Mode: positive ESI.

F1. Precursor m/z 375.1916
86.099 -> I=11
105.071 -> I=14 (C8H9+)
111.082 -> I=6 (C7H11O+)
118.066 -> I=11 (C8H8N+)
120.063 -> I=7
121.066 -> I=24 (C8H9O+)
130.067 -> I=6
132.080 -> I=11 (C9H10N+)
144.083 -> I=15
145.078 -> I=23
146.059 -> I=47
148.059 -> I=10
149.061 -> I=31 (C9H9O2+)
149.093 -> I=6 (C5H13N2O3+)
158.084 -> I=6
159.090 -> I=6
161.096 -> I=6 (C11H13O+)
169.078 -> I=6
170.059 -> I=11 (C8H10O4+•)
188.071 -> I=48 (C11H10NO2+)
188.127 -> I=13
189.074 -> I=8
216.123 -> I=100 (C10H18NO4+)
217.123 -> I=8 (C14H17O2+)
231.121 -> I=8
357.213 -> I=7
373.180 -> I=6
373.247 -> I=51
-> Best ion formula, uncertain: C20H27N2O5+. Elutes at 4.1 min.
Chance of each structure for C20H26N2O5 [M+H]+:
- O=C(O)CCCCCCCC(=O)NC(Cc1c[nH]c2ccccc12)C(=O)O (in silico): 10%
- other: 90%

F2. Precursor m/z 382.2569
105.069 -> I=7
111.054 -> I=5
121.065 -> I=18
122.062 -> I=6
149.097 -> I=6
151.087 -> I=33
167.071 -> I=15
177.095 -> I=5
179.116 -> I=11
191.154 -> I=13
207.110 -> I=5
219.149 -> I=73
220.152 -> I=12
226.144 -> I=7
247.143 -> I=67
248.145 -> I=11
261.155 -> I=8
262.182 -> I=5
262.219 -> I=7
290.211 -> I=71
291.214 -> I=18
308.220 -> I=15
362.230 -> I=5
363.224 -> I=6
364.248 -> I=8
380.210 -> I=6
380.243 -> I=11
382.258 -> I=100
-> Composition C21H36NO5+; not identified further. This scan alone may not settle the call. Elutes at 4.1 min.

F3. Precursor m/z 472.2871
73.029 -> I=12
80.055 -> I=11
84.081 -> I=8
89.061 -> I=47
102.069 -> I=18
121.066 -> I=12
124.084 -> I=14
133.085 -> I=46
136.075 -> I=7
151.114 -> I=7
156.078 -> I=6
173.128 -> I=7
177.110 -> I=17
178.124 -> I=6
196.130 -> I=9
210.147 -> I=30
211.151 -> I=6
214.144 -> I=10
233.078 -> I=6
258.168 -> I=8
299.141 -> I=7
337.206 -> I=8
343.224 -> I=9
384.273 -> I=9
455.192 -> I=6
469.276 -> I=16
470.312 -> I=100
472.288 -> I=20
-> Best ion formula, uncertain: C24H42NO8+. This scan alone may not settle the call. Elutes at 3.9 min.

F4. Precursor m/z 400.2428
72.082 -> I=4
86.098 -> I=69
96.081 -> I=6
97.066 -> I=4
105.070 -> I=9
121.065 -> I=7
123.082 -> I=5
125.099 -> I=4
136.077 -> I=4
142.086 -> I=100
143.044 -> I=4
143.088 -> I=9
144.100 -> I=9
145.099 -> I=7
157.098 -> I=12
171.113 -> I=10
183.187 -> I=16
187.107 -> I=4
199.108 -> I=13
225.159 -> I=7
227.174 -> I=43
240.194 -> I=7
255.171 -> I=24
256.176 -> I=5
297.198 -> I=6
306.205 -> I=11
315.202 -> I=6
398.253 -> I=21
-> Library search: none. No confident formula. Small ions: 105.070 C8H9+, 96.081 C6H10N+, 86.098 C5H12N+. Possible markers: 86.098 (leucine or isoleucine immonium). Elutes at 4.1 min.

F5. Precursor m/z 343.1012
86.090 -> I=5
93.071 -> I=5 (C7H9+)
95.088 -> I=5
98.976 -> I=6
105.034 -> I=96 (C7H5O+)
105.071 -> I=7 (C8H9+)
106.040 -> I=10
107.086 -> I=5 (C8H11+)
119.086 -> I=9 (C9H11+)
121.065 -> I=28 (C8H9O+)
123.052 -> I=6
123.083 -> I=5
125.098 -> I=6
140.046 -> I=8
163.076 -> I=100 (C10H11O2+)
164.076 -> I=8
165.088 -> I=6
179.116 -> I=5
181.049 -> I=33 (C9H9O4+)
186.062 -> I=9
195.069 -> I=7
207.149 -> I=7
225.161 -> I=12
231.112 -> I=7
279.138 -> I=8
298.237 -> I=6
327.208 -> I=6
341.200 -> I=5
-> [M+H-H2O]+ of C15H20O10; a weak lead is COc1cc(C(=O)OCC2OC(O)C(O)C(O)C2O)cc(OC)c1O or something close to it. This scan alone may not settle the call. Elutes at 3.8 min.
Chance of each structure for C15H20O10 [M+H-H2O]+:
- COc1cc(C(=O)OCC2OC(O)C(O)C(O)C2O)cc(OC)c1O: 24%
- Benzoic acid + 1O, 2MeO, O-Hex, COc1cc(C(=O)OC2OC(CO)C(O)C(O)C2O)cc(OC)c1O: 7%
- COc1cc(C(=O)OC2C(O)OC(CO)C(O)C2O)cc(OC)c1O: 4%
- COc1cc(C(=O)OC2C(O)C(O)OC(CO)C2O)cc(OC)c1O (in silico): 3%
- other: 62%

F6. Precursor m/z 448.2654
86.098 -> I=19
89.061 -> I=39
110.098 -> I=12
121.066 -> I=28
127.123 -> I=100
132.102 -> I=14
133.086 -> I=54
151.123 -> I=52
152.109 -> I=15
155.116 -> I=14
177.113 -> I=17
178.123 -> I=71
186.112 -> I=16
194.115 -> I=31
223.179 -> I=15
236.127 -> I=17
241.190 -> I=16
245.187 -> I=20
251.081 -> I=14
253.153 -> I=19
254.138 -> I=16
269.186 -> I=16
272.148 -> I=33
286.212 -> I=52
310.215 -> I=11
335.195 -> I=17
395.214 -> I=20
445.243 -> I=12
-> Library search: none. Candidate ion formulas, none certain: C20H38N3O8+, score 0.50. Neutral losses: C8H13NO5 to 245.187. Small ions: 127.123 C7H15N2+, 121.066 C8H9O+, 110.098 C7H12N+. Elutes at 3.8 min.

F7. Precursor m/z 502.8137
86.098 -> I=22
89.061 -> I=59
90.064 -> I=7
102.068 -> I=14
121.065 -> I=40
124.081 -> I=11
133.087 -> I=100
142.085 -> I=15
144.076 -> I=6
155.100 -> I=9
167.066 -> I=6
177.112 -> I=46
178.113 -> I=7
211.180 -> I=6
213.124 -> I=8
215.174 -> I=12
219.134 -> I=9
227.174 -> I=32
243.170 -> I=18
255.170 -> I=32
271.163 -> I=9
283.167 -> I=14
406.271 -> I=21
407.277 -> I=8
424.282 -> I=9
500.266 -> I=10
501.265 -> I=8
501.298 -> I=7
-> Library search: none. No confident formula. Small ions: 89.061 C4H9O2+. Possible markers: 89.061 (polyethylene glycol unit). Elutes at 3.9 min.

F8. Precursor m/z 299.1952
69.071 -> I=7 (C5H9+)
84.047 -> I=7
84.083 -> I=8
86.098 -> I=16 (C5H12N+)
96.082 -> I=20 (C6H10N+)
99.082 -> I=6 (C6H11O+)
105.032 -> I=5
105.070 -> I=10 (C8H9+)
107.047 -> I=5
111.081 -> I=5 (C7H11O+)
112.112 -> I=29 (C7H14N+)
121.065 -> I=13 (C8H9O+)
122.097 -> I=26 (C8H12N+)
132.031 -> I=14 (C4H6NO4+)
133.099 -> I=5
138.091 -> I=5 (C8H12NO+)
140.106 -> I=100 (C8H14NO+)
141.109 -> I=12
142.086 -> I=97 (C7H12NO2+)
158.118 -> I=8 (C8H16NO2+)
160.094 -> I=15
188.091 -> I=27 (C8H14NO4+)
211.071 -> I=6
229.075 -> I=8
237.093 -> I=6
247.084 -> I=13
255.110 -> I=9
256.189 -> I=21
-> Best ion formula, uncertain: C15H27N2O4+. Elutes at 3.8 min.

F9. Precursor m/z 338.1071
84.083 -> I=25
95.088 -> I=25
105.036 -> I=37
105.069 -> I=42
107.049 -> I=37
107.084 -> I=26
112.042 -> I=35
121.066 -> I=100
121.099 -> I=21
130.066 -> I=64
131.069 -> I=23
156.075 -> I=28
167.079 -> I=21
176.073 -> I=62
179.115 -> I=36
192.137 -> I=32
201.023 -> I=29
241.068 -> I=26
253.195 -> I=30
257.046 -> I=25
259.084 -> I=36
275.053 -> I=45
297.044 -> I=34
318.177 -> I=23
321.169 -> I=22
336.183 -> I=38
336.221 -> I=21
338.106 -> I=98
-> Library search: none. No confident formula. Small ions: 130.066 C9H8N+, 121.066 C8H9O+. Possible markers: 130.066 (indole methylene). Elutes at 4.0 min.

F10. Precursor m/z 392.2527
86.097 -> I=100 (C5H12N+)
87.100 -> I=4
105.068 -> I=10
117.068 -> I=3
120.082 -> I=13 (C8H10N+)
121.066 -> I=11 (C8H9O+)
124.087 -> I=3
135.080 -> I=3
145.086 -> I=4
146.060 -> I=4 (C9H8NO+)
149.099 -> I=3
163.114 -> I=4
166.086 -> I=22 (C9H12NO2+)
174.092 -> I=4
181.045 -> I=3
191.106 -> I=3
199.181 -> I=34 (C11H23N2O+)
200.183 -> I=6
202.107 -> I=5 (C9H16NO4+)
220.134 -> I=3
222.143 -> I=3
227.172 -> I=5
279.170 -> I=6 (C15H23N2O3+)
283.081 -> I=4
301.093 -> I=4
389.244 -> I=7
390.209 -> I=4
390.245 -> I=13
-> Ion C21H34N3O4+, likely [M+H]+ of C21H33N3O4; structure open. Elutes at 3.8 min.
Chance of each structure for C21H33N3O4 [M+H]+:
- Leu-Leu-Phe, CC(C)CC(N)C(=O)NC(CC(C)C)C(=O)NC(Cc1ccccc1)C(=O)O: 22%
- Ile-Leu-Phe, CCC(C)C(N)C(=O)NC(CC(C)C)C(=O)NC(Cc1ccccc1)C(=O)O: 10%
- Leu-Ile-Phe, CCC(C)C(NC(=O)C(N)CC(C)C)C(=O)NC(Cc1ccccc1)C(=O)O: 7%
- CCCCC(N)C(=O)NC(CC(C)C)C(=O)NC(Cc1ccccc1)C(=O)O: 6%
- Ile-Ile-Phe, CCC(C)C(N)C(=O)NC(C(=O)NC(Cc1ccccc1)C(=O)O)C(C)CC: 5%
- other: 50%

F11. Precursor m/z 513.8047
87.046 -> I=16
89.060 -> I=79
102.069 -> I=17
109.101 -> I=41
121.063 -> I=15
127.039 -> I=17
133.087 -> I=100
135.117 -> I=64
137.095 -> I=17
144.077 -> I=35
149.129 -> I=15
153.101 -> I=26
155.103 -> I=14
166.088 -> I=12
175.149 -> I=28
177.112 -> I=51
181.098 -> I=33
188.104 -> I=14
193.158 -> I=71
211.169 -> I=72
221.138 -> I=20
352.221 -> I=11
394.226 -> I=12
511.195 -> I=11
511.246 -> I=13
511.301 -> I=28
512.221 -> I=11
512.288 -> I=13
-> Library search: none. No confident formula. Small ions: 135.117 C10H15+, 133.087 C6H13O3+, 109.101 C8H13+, 89.060 C4H9O2+. Possible markers: 133.087 (polyethylene glycol unit), 89.060 (polyethylene glycol unit). Elutes at 3.9 min.

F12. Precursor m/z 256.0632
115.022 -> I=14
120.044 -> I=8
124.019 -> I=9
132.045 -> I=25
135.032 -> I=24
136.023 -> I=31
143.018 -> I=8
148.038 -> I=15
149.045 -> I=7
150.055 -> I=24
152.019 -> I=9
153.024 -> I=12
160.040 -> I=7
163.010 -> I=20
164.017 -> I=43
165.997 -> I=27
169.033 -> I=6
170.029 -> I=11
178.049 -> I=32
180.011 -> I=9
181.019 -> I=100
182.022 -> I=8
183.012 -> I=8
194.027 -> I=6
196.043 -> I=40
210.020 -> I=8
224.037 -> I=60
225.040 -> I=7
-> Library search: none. Candidate ion formulas, none certain: C11H14NO4S+, score 0.69. If right, neutral C11H13NO4S, [M+H]+. Assuming C11H14NO4S+: fragments: 224.037 C10H10NO3S+, 196.043 C9H10NO2S+, 194.027 C9H8NO2S+, 183.012 C8H7O3S+, 180.011 C8H6NO2S+, 170.029 C7H8NO2S+, 169.033 C8H9O2S+, 165.997 C7H4NO2S+, 164.017 C8H6NOS+, 160.040 C9H6NO2+, 150.055 C8H8NO2+, 136.023 C7H6NS+, 132.045 C8H6NO+, 120.044 C7H6NO+, 115.022 C5H7OS+. Neutral losses: CH4O to 224.037, C2H4O2 to 196.043. Elutes at 3.9 min.

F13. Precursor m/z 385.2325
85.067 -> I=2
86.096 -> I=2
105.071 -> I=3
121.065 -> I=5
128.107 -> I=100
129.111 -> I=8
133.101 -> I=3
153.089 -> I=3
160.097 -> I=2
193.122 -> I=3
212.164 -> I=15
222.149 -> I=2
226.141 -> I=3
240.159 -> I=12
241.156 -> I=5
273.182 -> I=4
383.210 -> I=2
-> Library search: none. Candidate ion formulas, none certain: C19H33N2O6+, score 0.31. Elutes at 4.2 min.

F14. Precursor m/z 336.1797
103.056 -> I=4
105.035 -> I=4
105.070 -> I=3
107.049 -> I=3
120.081 -> I=6 (C8H10N+)
121.064 -> I=3
129.070 -> I=2
130.065 -> I=100 (C9H8N+)
131.053 -> I=4
131.068 -> I=11
146.097 -> I=12 (C10H12N+)
149.060 -> I=5 (C9H9O2+)
150.063 -> I=2
176.071 -> I=91 (C10H10NO2+)
177.074 -> I=9
192.102 -> I=6 (C11H14NO2+)
193.136 -> I=2
222.076 -> I=4 (C11H12NO4+)
276.194 -> I=2
290.173 -> I=6
293.189 -> I=2
320.222 -> I=4
-> Ion C18H26NO5+, likely [M+H]+ of C18H25NO5; structure open. Class: Carboxylic acids and derivatives. Elutes at 4.1 min.
Chance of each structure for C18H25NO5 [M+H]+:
- CCCCCC(=O)CC(NC(Cc1ccccc1)C(=O)O)C(=O)O (in silico): 13%
- other: 87%

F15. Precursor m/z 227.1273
67.056 -> I=15
77.041 -> I=10
79.055 -> I=50 (C6H7+)
81.071 -> I=30 (C6H9+)
91.055 -> I=30 (C7H7+)
93.071 -> I=78 (C7H9+)
95.051 -> I=33 (C6H7O+)
95.087 -> I=100 (C7H11+)
99.044 -> I=13 (C5H7O2+)
103.055 -> I=10 (C8H7+)
105.044 -> I=14
105.070 -> I=21 (C8H9+)
107.051 -> I=48
107.086 -> I=52 (C8H11+)
117.070 -> I=41 (C9H9+)
119.085 -> I=27 (C9H11+)
121.065 -> I=34 (C8H9O+)
121.102 -> I=15 (C9H13+)
130.078 -> I=19 (C10H10+•)
131.085 -> I=12 (C10H11+ (C2H8O4 lost))
135.080 -> I=10 (C9H11O+ (C3H8O3 lost))
135.117 -> I=85 (C10H15+ (C2H4O4 lost))
136.119 -> I=9
143.085 -> I=10 (C11H11+ (CH8O4 lost))
145.067 -> I=9
145.102 -> I=90 (C11H13+ (CH6O4 lost))
149.060 -> I=10 (C9H9O2+ (C3H10O2 lost))
163.112 -> I=86 (C11H15O+ (CH2O2 + H2O lost))
-> Composition C12H19O4+; not identified further. This scan alone may not settle the call. Elutes at 4.1 min.

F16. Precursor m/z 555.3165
84.082 -> I=5
86.097 -> I=5 (C5H12N+)
130.086 -> I=15 (C6H12NO2+)
136.076 -> I=11 (C8H10NO+)
137.107 -> I=5 (C8H13N2+)
141.138 -> I=3
154.161 -> I=3
165.101 -> I=6
167.117 -> I=14
193.171 -> I=7 (C12H21N2+)
200.165 -> I=7 (C11H22NO2+)
213.124 -> I=4
224.212 -> I=4
227.127 -> I=3
249.158 -> I=9
252.207 -> I=7 (C14H26N3O+)
268.201 -> I=11 (C14H26N3O2+)
277.154 -> I=4
279.173 -> I=4
296.196 -> I=100 (C15H26N3O3+)
297.199 -> I=15
324.191 -> I=44 (C16H26N3O4+)
325.196 -> I=8
409.281 -> I=7 (C21H37N4O4+)
437.273 -> I=7 (C29H33N4+)
552.310 -> I=6
553.323 -> I=8
555.310 -> I=4
-> Ion C30H43N4O6+, likely [M+H]+ of C30H42N4O6; structure open. This scan alone may not settle the call. Elutes at 4.2 min.
Chance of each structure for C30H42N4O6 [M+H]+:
- CC(C)CC(NC(=O)C(N)Cc1ccc(O)cc1)C(=O)NC(CC(C)C)C(=O)NC(Cc1ccccc1)C(=O)O: 28%
- CCC(C)C(NC(=O)C(N)Cc1ccc(O)cc1)C(=O)NC(CC(C)C)C(=O)NC(Cc1ccccc1)C(=O)O (in silico): 5%
- other: 67%

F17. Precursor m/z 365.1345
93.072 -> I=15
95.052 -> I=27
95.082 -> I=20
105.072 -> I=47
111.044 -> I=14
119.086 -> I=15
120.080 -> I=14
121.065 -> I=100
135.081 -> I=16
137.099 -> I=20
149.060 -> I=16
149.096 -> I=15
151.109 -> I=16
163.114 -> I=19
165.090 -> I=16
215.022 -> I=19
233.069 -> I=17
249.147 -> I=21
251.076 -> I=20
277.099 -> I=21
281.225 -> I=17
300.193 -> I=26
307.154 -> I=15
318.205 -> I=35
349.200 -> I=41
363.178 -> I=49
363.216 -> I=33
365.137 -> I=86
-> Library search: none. No confident formula. Small ions: 119.086 C9H11+. Elutes at 3.9 min.

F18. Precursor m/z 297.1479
112.113 -> I=12
140.107 -> I=46
181.064 -> I=13
183.080 -> I=18 (C13H11O+)
191.086 -> I=11 (C15H11+)
194.073 -> I=13 (C14H10O+•)
195.081 -> I=16 (C14H11O+)
197.059 -> I=14 (C13H9O2+)
199.074 -> I=45
209.096 -> I=15 (C15H13O+ (C4H8O2 lost))
211.074 -> I=65 (C14H11O2+ (C5H10O lost))
212.079 -> I=17
213.090 -> I=11
218.071 -> I=12
219.080 -> I=40 (C16H11O+ (C3H10O2 lost))
223.075 -> I=76 (C15H11O2+ (C4H10O lost))
224.081 -> I=12
225.090 -> I=18
229.075 -> I=14
233.095 -> I=18
236.084 -> I=13 (C16H12O2+•)
237.090 -> I=100 (C16H13O2+ (C3H8O lost))
238.096 -> I=23
247.086 -> I=18
250.099 -> I=13 (C17H14O2+•)
251.106 -> I=18 (C17H15O2+ (C2H6O lost))
279.138 -> I=44 (C19H19O2+ (H2O lost))
297.148 -> I=17 (C19H21O3+ precursor)
-> Ion C19H21O3+, likely [M+H]+ of C19H20O3; structure open. Elutes at 3.8 min.

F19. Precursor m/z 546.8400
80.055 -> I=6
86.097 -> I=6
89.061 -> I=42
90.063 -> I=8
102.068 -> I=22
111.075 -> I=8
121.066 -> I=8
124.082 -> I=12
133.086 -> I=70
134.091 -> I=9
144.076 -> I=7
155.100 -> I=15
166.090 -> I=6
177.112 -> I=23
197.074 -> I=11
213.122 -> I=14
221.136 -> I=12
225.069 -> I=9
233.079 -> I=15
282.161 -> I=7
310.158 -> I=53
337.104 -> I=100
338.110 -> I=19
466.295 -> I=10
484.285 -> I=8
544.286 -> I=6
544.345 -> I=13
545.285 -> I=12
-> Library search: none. No confident formula. Small ions: 144.076 C5H10N3O2+, 121.066 C8H9O+, 89.061 C4H9O2+, 86.097 C5H12N+. Possible markers: 89.061 (polyethylene glycol unit). Elutes at 4.0 min.

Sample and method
Sample origin: Homo sapiens
MS platform: maXis
Study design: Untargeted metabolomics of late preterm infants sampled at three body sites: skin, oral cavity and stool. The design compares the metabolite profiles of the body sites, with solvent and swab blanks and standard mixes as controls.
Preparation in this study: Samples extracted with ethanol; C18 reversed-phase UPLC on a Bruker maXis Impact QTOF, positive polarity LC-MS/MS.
Material: feces
Method: C18 RP-UPLC maXis Impact positive mode
Clinical group: healthy late preterm infant
MassIVE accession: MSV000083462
